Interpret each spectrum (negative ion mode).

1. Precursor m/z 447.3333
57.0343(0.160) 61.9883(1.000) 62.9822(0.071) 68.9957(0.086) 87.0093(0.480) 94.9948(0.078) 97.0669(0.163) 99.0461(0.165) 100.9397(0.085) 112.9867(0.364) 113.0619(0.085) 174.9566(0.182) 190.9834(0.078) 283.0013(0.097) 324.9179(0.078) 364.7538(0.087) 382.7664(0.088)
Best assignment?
By mass alone: 87.0093 C3H3O3-, 57.0343 C3H5O-. No formula scored well. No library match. The spectrum may be mixed. Retention 11.3 min. CE 30.

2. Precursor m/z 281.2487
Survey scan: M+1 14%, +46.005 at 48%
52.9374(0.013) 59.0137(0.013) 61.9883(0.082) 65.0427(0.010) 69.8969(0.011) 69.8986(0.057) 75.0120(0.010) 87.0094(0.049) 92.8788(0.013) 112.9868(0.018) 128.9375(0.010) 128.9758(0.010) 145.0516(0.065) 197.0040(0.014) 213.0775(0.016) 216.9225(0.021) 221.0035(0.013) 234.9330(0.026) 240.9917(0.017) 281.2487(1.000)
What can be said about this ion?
By mass alone: 59.0137 C2H3O2-. No formula scored well. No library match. Retention 11.4 min. CE 30.

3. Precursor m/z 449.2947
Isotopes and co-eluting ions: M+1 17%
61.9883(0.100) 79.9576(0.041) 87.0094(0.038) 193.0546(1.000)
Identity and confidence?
Ranked ion formulas (unconfirmed): C23H45O6S- 0.17. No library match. Retention 11.6 min. CE 30.

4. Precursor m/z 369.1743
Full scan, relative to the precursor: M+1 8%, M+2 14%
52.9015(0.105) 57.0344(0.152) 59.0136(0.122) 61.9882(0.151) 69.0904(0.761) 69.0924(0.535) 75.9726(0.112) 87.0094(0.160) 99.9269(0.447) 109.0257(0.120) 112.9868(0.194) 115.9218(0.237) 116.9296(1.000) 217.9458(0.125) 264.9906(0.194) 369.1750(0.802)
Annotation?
By mass alone: 87.0094 C3H3O3-, 59.0136 C2H3O2-, 57.0344 C3H5O-. No formula scored well. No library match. Retention 11.6 min. CE 30.

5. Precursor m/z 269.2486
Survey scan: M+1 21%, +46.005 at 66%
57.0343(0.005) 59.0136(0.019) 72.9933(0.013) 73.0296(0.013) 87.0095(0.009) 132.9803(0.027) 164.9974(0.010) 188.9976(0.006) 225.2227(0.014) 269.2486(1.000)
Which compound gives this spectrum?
Peaks explained: 225.2227 C15H29O-, 73.0296 C3H5O2-, 59.0136 C2H3O2-, 57.0343 C3H5O-. Likely formula C17H34O2 ([M-H]-, ion C17H33O2-). Retention 11.6 min. CE 30.

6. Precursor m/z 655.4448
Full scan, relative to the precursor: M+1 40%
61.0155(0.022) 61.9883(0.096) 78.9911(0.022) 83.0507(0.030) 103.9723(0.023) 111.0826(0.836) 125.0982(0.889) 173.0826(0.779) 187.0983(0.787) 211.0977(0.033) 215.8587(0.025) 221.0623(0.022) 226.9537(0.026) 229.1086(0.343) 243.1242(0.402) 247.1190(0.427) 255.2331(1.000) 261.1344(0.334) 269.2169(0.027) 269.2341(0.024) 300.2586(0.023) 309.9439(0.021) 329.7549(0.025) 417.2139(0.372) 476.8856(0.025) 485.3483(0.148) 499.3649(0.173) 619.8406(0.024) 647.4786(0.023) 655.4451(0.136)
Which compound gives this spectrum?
Fragment formulas: 255.2331 C16H31O2-, 247.1190 C11H19O6-, 187.0983 C9H15O4-, 173.0826 C8H13O4-, 125.0982 C8H13O-, 111.0826 C7H11O-. Tentative composition C36H63O10-. Retention 11.8 min. CE 30.

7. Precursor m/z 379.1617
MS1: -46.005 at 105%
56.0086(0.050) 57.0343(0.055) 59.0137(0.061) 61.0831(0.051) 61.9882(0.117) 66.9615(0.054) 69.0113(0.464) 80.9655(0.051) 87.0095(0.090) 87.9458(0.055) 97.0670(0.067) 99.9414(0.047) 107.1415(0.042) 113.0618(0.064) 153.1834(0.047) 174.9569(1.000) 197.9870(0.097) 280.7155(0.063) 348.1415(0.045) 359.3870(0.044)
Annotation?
By mass alone: 87.0095 C3H3O3-, 59.0137 C2H3O2-, 57.0343 C3H5O-. No formula scored well. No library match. Retention 11.8 min. CE 30.

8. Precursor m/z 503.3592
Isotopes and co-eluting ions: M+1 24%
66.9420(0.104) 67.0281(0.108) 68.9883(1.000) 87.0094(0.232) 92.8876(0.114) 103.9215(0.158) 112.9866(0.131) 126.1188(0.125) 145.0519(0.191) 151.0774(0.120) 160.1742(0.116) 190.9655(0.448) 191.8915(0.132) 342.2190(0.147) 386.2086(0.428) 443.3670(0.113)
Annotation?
By mass alone: 145.0519 C7H5N4-, 87.0094 C3H3O3-. No formula scored well. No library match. Retention 11.8 min. CE 30.

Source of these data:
Organism or sample type: Homo sapiens
MS platform: Thermo Q Exactive Orbitrap
Study design: Untargeted lipidomics of MiaPaCa-2 pancreatic cancer cells compared between control and cystine limitation stress adapted (CLSA) cells. The study asks how chronic cystine limitation reprograms lipid metabolism.
Sample metadata: extract: methanol/MTBE/water lipid extraction (upper MTBE phase); material: pancreatic cancer cells; strain: MiaPaCa-2; chromatography: Reversed phase; Cadenza CD-C18 HPLC column (3.0 μm) 2.0 mm i.d. x 150 mm length (Imtakt, CD025)
Data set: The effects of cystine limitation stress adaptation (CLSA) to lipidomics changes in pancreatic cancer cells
